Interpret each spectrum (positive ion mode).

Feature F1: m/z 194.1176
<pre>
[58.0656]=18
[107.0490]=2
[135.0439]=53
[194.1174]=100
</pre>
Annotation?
[M]+ of C11H16NO2; best candidate, uncertain: (4-carboxyphenyl)methyl-trimethylazanium, C[N+](C)(C)Cc1ccc(C(=O)O)cc1. Confidence 0.58. RT = 0.0 min.
Chance of each structure for C11H16NO2 [M]+: (4-carboxyphenyl)methyl-trimethylazanium, C[N+](C)(C)Cc1ccc(C(=O)O)cc1 (58%); (3-carboxyphenyl)methyl-trimethylazanium, C[N+](C)(C)Cc1cccc(C(=O)O)c1 (6%); something else (36%)
Peak assignments: 194.1174: C11H16NO2+ (precursor); 135.0439: C8H7O2+; 58.0656: C3H8N+

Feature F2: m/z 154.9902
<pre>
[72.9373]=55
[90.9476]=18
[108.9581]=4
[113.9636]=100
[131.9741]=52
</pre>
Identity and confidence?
Reads as inorganic or metal-containing ion. Confidence 0.80. RT = 0.1 min

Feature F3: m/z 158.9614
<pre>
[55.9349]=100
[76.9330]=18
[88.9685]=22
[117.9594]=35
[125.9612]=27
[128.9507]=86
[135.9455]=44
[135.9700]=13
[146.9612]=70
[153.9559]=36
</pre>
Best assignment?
Reads as inorganic or metal-containing ion. Confidence 0.80. RT = 0.1 min

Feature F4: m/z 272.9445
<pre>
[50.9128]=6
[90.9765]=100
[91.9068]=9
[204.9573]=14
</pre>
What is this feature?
Reads as inorganic or metal-containing ion. Confidence 0.65. RT = 0.3 min

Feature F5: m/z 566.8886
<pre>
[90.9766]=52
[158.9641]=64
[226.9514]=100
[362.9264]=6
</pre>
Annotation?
Reads as inorganic or metal-containing ion. Confidence 0.80. RT = 0.3 min

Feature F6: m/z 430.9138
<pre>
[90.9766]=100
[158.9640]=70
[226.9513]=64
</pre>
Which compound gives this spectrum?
Reads as salt cluster ion (C6H6O12Na7+). Confidence 0.84. RT = 0.3 min

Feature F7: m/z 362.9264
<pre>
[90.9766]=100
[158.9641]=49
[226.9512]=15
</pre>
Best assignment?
Reads as salt cluster ion (C5H5O10Na6+). Confidence 0.94. RT = 0.3 min

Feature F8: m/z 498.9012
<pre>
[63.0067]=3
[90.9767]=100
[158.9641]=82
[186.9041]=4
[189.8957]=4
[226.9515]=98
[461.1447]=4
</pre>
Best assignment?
Reads as salt cluster ion (C7H3O10F6Na6+). Confidence 0.96. RT = 0.3 min

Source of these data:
Mass spectrometer: Q Exactive
Extract: methanol-water (1:1)
Treatment: Amoxicillin
Drug class: beta-lactam
Method: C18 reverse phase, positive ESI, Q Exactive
Material: drug tablet or capsule
Project: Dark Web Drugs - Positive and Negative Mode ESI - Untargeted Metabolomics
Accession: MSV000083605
